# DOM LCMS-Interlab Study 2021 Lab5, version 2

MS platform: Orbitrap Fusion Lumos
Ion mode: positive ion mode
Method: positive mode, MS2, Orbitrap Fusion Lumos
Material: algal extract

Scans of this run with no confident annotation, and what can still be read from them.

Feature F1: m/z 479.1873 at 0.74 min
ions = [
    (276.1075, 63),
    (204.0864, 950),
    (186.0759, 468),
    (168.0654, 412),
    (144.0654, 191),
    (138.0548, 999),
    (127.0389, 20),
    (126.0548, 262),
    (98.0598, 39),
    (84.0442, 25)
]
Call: [M+H-H2O]+ of C19H32N2O13; probably (NAG)(NAM)-None, CC(=O)NC1C(OC2C(CO)OC(O)C(NC(C)=O)C2OC(C)C(=O)O)OC(CO)C(O)C1O or a near isomer. Likely class: Organooxygen compounds.
Chance of each structure: (NAG)(NAM)-None, CC(=O)NC1C(OC2C(CO)OC(O)C(NC(C)=O)C2OC(C)C(=O)O)OC(CO)C(O)C1O as [M+H-H2O]+, p=0.48 | (NAG)(anNAM)-None, CC(=O)NC1C(OC2C3COC(O3)C(NC(C)=O)C2OC(C)C(=O)O)OC(CO)C(O)C1O as [M+H]+, p=0.07 | beta-MurNAc-(1->4)-GlcpNAc, CC(=O)NC1C(O)OC(CO)C(OC2OC(CO)C(O)C(OC(C)C(=O)O)C2NC(C)=O)C1O as [M+H-H2O]+, p=0.07 | CC(=O)NC1C(OC(=O)C(C)OC2C(O)C(CO)OC(O)C2NC(C)=O)OC(CO)C(O)C1O as [M+H-H2O]+, p=0.03 | something else, p=0.35
Peaks: 126.0548: C6H8NO2+ | 138.0548: C7H8NO2+ | 144.0654: C6H10NO3+ | 168.0654: C8H10NO3+ | 186.0759: C8H12NO4+ | 204.0864: C8H14NO5+ | 276.1075: C11H18NO7+

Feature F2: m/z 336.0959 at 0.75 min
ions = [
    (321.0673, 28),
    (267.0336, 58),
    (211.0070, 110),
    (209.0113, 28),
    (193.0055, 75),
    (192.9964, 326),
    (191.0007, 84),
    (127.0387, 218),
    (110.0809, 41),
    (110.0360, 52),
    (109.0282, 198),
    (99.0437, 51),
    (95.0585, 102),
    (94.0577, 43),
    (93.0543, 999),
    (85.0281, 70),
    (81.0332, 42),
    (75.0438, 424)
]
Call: Tentatively O=S(=O)(O)CC1OC(OCC(O)CO)C(O)C(O)C1O or a related isomer (C9H18O10S, [M+NH4]+). This scan alone may not settle the call.
Chance of each structure for C9H18O10S [M+NH4]+: O=S(=O)(O)CC1OC(OCC(O)CO)C(O)C(O)C1O, p=0.62 | O=S(=O)(O)CC1OC(OC(CO)CO)C(O)C(O)C1O, p=0.08 | something else, p=0.30
Peaks: 75.0438: C3H7O2+ | 81.0332: C5H5O+ | 85.0281: C4H5O2+ | 93.0543: C3H9O3+ | 99.0437: C5H7O2+ | 109.0282: C6H5O2+ | 127.0387: C6H7O3+ | 191.0007: C6H7O5S+ (C3H15NO5 lost)

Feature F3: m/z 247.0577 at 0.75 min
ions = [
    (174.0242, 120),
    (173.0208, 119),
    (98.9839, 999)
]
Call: [M+H]+ of C6H15O8P, probably glycero-3-phospho-(1'-glycerol), O=P(O)(OCC(O)CO)OCC(O)CO.
Chance of each structure for C6H15O8P [M+H]+: glycero-3-phospho-(1'-glycerol), O=P(O)(OCC(O)CO)OCC(O)CO, p=0.71 | O=P(O)(OCC(O)CO)OC(CO)CO, p=0.04 | something else, p=0.25
Peaks: 98.9839: H4O4P+ (C6H12O4 lost) | 173.0208: C3H10O6P+ (C3H6O2 lost)

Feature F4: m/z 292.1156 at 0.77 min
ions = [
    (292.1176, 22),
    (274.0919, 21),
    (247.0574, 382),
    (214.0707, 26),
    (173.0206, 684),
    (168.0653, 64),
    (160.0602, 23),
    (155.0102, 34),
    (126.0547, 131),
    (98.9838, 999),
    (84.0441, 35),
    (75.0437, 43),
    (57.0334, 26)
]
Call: Best ion formula, uncertain: C13H19NNaO5+. Another ion of the same compound would help confirm this.
Peaks: 75.0437: C3H7O2+ | 126.0547: C6H8NO2+ (C7H11NaO3 lost) | 168.0653: C8H10NO3+ (C5H9NaO2 lost) | 173.0206: C8H6NaO3+ (C5H13NO2 lost) | 247.0574: C11H12NaO5+ (C2H7N lost) | 292.1176: precursor

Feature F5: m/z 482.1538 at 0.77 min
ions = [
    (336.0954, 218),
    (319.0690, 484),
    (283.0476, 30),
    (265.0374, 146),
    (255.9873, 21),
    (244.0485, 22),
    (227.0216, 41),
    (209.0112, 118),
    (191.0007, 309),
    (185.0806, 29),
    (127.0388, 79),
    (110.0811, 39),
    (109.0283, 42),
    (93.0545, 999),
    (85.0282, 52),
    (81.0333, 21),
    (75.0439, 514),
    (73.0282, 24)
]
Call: Mass differences fit C6H10O4 to 336.0954. By mass alone: 127.0388 C6H7O3+, 93.0545 C3H9O3+, 85.0282 C4H5O2+, 75.0439 C3H7O2+. Tentative formulas, best first: C15H32NO14S+ 0.12. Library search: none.

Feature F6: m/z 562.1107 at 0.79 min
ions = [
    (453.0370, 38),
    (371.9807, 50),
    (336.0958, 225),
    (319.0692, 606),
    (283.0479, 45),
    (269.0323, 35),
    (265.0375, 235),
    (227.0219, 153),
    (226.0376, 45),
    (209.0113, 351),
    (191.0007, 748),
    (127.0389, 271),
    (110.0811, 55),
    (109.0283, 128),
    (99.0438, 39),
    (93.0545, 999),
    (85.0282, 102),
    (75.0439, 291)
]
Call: By mass alone: 127.0389 C6H7O3+, 109.0283 C6H5O2+, 93.0545 C3H9O3+, 85.0282 C4H5O2+, 75.0439 C3H7O2+. Formula: undetermined. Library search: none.

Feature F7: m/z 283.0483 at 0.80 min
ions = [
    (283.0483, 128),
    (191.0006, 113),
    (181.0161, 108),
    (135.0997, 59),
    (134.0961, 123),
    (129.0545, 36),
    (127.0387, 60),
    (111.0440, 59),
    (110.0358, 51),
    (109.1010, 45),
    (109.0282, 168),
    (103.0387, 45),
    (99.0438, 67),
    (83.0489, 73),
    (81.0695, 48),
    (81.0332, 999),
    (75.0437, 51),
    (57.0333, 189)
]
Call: By mass alone: 134.0961 C9H12N+, 127.0387 C6H7O3+, 111.0440 C6H7O2+, 109.0282 C6H5O2+, 99.0438 C5H7O2+, 83.0489 C5H7O+, 81.0332 C5H5O+, 75.0437 C3H7O2+, 57.0333 C3H5O+. Tentative formulas, best first: C9H15O8S+ 0.25. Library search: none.

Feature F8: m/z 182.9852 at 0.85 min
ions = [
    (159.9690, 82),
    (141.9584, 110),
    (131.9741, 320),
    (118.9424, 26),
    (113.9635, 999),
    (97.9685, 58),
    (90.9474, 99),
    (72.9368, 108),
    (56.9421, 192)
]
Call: Reads as inorganic or metal-containing ion.
